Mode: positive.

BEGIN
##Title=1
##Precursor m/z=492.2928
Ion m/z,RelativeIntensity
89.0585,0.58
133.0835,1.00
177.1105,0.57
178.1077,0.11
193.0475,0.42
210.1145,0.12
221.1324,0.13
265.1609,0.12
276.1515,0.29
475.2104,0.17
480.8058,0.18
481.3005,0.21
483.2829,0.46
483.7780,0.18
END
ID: Low-mass fragments fit 89.0585 C4H9O2+. Commonly read as 89.0585 (polyethylene glycol unit), though other structures fit. RT = 204 s

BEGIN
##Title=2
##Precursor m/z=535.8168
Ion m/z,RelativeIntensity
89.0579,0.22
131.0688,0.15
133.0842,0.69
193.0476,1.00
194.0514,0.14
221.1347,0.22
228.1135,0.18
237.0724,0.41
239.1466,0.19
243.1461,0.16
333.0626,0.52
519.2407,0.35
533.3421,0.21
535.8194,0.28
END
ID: Low-mass fragments fit 89.0579 C4H9O2+. Commonly read as 89.0579 (polyethylene glycol unit), though other structures fit. RT = 209 s

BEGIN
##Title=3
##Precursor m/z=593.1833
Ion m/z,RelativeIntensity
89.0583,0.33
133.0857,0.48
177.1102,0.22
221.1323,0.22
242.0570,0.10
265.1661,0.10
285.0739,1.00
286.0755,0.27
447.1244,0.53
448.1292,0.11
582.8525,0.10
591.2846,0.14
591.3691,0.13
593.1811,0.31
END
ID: Ion formula probably C28H33O14+. Confidence 0.83. RT = 214 s.
Peak assignments: 89.0583 = C4H9O2+; 133.0857 = C6H13O3+; 177.1102 = C8H17O4+; 221.1323 = C17H17+; 265.1661 = C12H25O6+; 285.0739 = C16H13O5+; 447.1244 = C22H23O10+; 593.1811 = precursor

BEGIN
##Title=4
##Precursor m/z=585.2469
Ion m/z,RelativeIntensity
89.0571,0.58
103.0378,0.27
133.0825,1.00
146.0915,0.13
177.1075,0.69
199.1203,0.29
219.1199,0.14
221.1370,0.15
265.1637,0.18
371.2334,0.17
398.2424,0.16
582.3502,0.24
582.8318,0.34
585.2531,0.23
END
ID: Ion formula probably C26H42NaO13+. This ion alone may not settle the call. Some main peaks are unassigned, so the spectrum may be mixed. RT = 214 s

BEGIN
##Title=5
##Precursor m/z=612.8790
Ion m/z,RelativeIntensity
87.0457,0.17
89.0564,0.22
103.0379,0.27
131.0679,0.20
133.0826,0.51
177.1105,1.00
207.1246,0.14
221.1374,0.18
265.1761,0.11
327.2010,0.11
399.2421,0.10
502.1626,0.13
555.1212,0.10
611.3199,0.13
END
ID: Low-mass fragments fit 103.0379 C4H7O3+, 87.0457 C4H7O2+. RT = 218 s

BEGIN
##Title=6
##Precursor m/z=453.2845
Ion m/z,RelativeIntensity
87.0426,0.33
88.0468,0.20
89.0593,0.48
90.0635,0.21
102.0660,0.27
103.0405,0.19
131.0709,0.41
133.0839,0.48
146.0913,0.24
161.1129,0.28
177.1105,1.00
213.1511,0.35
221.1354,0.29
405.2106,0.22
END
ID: Low-mass fragments fit 89.0593 C4H9O2+, 87.0426 C4H7O2+. Commonly read as 89.0593 (polyethylene glycol unit), though other structures fit. RT = 222 s

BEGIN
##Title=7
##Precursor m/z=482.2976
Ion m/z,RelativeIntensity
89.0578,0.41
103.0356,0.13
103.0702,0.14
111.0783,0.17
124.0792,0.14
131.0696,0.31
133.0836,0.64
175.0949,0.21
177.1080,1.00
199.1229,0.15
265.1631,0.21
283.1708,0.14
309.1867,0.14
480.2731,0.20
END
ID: Ion formula probably C22H44NO10+. This spectrum alone may not be enough to confirm it. Some main peaks are unassigned, so the spectrum may be mixed. RT = 225 s

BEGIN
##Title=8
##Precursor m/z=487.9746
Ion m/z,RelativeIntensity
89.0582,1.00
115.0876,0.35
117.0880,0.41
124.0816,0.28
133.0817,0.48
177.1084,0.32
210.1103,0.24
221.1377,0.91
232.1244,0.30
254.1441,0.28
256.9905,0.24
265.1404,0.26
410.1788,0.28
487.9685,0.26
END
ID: Low-mass fragments fit 115.0876 C5H11N2O+, 89.0582 C4H9O2+. Commonly read as 89.0582 (polyethylene glycol unit), though other structures fit. RT = 225 s

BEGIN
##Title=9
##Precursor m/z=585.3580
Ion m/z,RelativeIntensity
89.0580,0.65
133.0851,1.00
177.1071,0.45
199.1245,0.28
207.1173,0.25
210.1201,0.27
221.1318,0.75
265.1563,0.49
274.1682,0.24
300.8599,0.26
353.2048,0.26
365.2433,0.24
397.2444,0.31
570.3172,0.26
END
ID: Low-mass fragments fit 89.0580 C4H9O2+. Commonly read as 89.0580 (polyethylene glycol unit), though other structures fit. RT = 235 s

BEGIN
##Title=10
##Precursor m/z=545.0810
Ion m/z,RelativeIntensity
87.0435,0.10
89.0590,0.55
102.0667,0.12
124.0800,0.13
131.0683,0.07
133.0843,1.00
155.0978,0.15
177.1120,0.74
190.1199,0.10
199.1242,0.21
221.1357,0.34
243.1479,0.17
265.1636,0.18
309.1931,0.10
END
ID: Low-mass fragments fit 89.0590 C4H9O2+, 87.0435 C4H7O2+. Commonly read as 89.0590 (polyethylene glycol unit), though other structures fit. RT = 245 s

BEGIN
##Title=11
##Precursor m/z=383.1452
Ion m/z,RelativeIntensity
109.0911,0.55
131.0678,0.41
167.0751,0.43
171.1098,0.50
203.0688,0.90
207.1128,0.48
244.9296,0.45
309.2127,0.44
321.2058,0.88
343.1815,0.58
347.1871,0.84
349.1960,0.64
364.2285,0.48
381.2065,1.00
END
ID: Ion formula probably C20H24NaO6+. This ion alone may not settle the call. Some main peaks are unassigned, so the spectrum may be mixed. RT = 254 s

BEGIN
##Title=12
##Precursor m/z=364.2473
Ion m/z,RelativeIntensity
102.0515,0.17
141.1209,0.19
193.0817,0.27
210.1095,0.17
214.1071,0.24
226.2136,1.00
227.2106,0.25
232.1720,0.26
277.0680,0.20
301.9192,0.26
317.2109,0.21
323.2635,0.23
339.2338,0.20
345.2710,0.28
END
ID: Ion formula probably C19H35NNaO4+. This ion alone may not settle the call. RT = 273 s

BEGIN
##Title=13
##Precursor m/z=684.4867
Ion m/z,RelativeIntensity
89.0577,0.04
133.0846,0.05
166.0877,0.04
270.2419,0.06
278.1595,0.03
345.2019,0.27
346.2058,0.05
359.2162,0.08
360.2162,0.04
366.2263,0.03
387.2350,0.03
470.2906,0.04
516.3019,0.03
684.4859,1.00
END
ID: Low-mass fragments fit 89.0577 C4H9O2+. RT = 287 s

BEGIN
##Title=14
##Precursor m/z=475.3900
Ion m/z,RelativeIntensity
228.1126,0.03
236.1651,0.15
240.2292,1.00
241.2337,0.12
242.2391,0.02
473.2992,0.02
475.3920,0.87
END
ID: Formula candidates: C29H51N2O3+, score 0.25. RT = 306 s

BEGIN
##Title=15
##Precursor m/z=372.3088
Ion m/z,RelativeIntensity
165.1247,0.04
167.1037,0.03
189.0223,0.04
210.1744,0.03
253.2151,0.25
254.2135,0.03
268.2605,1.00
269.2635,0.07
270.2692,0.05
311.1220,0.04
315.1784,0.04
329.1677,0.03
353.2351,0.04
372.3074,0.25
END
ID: Ion C21H42NO4+, likely [M]+ of C21H42NO4; structure open. This scan alone may not settle the call. Confidence 0.71. RT = 311 s.
Structure candidates for C21H42NO4 [M]+, most likely first: CCCCCCCCCCCC(CC(=O)OCC[N+](C)(C)C)OC(C)=O (in silico): 0.10; something else: 0.90
Peak assignments: 253.2151 = C16H29O2+; 268.2605 = C17H34NO+; 372.3074 = precursor

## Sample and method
Organism or sample type: Homo sapiens
Instrument: maXis
Preparation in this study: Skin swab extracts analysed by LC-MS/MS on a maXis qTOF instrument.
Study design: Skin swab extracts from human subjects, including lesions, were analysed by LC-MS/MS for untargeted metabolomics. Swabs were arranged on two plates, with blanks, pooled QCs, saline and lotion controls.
Run details: material: skin swab extract
Study: skin swabs
